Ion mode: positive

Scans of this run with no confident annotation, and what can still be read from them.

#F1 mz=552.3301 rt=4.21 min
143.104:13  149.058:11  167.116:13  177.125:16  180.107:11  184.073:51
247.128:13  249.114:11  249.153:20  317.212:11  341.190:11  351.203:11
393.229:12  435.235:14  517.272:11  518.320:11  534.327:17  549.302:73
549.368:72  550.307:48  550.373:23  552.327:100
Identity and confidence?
Unassigned.

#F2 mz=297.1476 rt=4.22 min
107.048:100[C7H7O+ (loss of C12H14O2)]  108.052:20  123.080:4[C8H11O+ (loss of C11H10O2)]  124.072:6  125.058:4  133.063:14
134.065:8  139.109:5  191.108:4  192.109:4  203.058:4  207.102:5
209.116:9  238.126:4  257.070:5  259.178:4  273.141:5  277.183:5
278.219:8  289.154:6
Annotation?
Best ion formula, uncertain: C19H21O3+. (p = 0.83)

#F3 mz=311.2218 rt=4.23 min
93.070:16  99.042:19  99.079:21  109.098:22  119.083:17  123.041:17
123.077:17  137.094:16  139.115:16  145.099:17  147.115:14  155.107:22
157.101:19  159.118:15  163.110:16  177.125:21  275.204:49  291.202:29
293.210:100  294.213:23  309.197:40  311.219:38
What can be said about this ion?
C18H31O4+; most likely C18H30O4 as [M+H]+. No structure assigned. Some main peaks are unassigned, so the spectrum may be mixed.

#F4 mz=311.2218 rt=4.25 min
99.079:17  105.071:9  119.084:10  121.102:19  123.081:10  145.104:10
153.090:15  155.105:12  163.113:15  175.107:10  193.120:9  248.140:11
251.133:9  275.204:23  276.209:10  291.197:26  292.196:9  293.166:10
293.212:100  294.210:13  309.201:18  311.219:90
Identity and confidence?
By mass alone: 123.081 C8H11O+, 121.102 C9H13+.

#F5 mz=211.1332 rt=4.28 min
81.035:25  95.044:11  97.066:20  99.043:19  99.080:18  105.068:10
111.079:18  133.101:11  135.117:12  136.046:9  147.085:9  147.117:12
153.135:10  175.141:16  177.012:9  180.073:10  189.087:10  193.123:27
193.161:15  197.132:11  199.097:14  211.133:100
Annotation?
Ion formula C12H19O3+; adduct and structure open.

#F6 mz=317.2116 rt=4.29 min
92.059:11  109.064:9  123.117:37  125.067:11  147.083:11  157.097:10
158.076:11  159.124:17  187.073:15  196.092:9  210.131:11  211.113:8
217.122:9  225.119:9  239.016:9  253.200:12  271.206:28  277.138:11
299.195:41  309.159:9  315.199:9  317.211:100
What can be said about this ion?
Best ion formula, uncertain: C20H29O3+.

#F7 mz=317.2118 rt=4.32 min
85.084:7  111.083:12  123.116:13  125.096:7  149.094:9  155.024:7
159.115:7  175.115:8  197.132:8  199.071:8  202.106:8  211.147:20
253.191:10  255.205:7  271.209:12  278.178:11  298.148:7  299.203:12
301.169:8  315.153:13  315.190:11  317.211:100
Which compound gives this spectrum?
Ion formula C20H29O3+; adduct and structure open. A better scan would help confirm this.

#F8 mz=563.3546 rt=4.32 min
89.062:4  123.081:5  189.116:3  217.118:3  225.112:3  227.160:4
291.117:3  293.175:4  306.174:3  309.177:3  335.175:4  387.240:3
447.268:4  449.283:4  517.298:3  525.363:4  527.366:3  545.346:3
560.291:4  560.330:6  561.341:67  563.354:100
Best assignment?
Best ion formula, uncertain: C30H52NaO8+.

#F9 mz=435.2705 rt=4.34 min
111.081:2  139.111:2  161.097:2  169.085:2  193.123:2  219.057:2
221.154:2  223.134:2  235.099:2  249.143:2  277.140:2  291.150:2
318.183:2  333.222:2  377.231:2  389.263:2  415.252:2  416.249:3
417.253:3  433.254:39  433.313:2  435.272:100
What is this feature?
Best ion formula, uncertain: C23H40NaO6+. A better scan would help confirm this.

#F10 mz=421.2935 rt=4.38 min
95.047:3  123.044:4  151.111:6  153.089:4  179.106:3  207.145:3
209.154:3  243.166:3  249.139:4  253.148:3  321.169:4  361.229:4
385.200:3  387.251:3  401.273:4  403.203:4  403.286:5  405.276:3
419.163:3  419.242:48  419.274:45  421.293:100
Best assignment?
Best ion formula, uncertain: C25H41O5+. A better scan would help confirm this.

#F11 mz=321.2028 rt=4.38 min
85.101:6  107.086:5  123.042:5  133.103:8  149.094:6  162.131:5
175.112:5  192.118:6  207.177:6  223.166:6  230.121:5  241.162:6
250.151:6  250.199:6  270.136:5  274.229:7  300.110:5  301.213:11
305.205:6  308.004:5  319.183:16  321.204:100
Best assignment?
By mass alone: 107.086 C8H11+, 85.101 C6H13+.

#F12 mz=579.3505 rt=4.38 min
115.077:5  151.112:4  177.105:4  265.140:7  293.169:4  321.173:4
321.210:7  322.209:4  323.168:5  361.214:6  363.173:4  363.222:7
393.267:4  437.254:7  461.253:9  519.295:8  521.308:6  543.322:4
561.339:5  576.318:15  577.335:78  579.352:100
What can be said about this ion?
By mass alone: 151.112 C10H15O+.

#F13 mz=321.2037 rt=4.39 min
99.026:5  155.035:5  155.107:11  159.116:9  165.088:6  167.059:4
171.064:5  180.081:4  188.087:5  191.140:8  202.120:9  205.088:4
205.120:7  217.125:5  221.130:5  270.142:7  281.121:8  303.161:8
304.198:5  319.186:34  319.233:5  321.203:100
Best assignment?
Best ion formula, uncertain: C17H30NaO4+.

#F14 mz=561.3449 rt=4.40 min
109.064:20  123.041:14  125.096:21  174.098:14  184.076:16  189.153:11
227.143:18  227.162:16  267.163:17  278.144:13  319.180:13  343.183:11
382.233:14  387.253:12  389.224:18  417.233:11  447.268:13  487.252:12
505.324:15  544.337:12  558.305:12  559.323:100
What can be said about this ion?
By mass alone: 125.096 C8H13O+.

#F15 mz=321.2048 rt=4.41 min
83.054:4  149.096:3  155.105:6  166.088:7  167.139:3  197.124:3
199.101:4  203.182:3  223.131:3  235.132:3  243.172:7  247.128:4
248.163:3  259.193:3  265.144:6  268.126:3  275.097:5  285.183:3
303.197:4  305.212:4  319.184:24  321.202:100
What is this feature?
Mass differences fit 2 H2O to 285.183. By mass alone: 149.096 C10H13O+.

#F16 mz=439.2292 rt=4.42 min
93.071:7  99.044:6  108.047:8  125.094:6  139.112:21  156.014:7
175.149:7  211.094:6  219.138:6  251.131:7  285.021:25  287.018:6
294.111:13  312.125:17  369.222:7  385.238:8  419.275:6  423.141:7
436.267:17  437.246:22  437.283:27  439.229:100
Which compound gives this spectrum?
By mass alone: 139.112 C9H15O+, 99.044 C5H7O2+.

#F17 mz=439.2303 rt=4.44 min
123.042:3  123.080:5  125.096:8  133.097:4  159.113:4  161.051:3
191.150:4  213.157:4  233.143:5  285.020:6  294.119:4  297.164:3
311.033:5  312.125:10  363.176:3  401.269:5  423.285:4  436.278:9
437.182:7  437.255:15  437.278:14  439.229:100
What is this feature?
By mass alone: 133.097 C5H13N2O2+, 125.096 C8H13O+, 123.080 C8H11O+.

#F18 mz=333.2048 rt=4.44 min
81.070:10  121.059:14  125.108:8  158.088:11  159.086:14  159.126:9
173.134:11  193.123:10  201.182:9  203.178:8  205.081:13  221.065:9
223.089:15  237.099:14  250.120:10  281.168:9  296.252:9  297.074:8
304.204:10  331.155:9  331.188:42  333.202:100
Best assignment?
By mass alone: 81.070 C6H9+.

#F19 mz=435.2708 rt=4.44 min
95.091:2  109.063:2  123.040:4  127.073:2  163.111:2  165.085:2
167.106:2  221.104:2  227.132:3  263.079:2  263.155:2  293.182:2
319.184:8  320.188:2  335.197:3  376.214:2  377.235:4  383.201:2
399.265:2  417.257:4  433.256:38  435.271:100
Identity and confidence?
Best ion formula, uncertain: C23H40NaO6+. A better scan would help confirm this.

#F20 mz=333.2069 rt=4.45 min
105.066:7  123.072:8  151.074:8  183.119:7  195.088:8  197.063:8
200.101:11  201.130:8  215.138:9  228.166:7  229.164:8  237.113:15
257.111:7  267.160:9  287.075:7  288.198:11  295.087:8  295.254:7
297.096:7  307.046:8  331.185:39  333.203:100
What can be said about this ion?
By mass alone: 105.066 C3H9N2O2+.

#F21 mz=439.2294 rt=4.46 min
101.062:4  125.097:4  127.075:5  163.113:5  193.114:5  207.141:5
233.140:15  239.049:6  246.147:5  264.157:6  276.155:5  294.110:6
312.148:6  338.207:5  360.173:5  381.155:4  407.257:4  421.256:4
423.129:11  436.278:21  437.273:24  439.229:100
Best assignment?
By mass alone: 127.075 C7H11O2+.

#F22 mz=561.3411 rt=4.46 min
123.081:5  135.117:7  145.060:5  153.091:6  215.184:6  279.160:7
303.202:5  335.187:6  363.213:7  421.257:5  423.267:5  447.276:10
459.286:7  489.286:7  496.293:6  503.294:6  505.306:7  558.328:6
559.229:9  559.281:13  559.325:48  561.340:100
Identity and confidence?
By mass alone: 153.091 C9H13O2+, 135.117 C10H15+.
